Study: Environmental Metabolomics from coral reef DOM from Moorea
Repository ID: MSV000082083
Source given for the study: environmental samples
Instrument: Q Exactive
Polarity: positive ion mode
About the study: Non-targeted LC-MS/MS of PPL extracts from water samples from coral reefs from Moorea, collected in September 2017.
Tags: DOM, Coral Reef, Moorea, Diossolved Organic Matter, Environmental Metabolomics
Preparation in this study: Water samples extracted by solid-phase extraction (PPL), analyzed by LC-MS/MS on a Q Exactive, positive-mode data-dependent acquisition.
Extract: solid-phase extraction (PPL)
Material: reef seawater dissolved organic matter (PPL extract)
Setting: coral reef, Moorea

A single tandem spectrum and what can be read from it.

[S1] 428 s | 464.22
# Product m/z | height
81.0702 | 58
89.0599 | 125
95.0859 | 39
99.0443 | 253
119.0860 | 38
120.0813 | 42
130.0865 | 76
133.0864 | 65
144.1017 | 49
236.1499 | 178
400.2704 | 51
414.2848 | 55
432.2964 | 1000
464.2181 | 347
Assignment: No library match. No formula scored well. Small ions: 133.0864 C6H13O3+, 130.0865 C6H12NO2+, 99.0443 C5H7O2+, 89.0599 C4H9O2+, 81.0702 C6H9+.
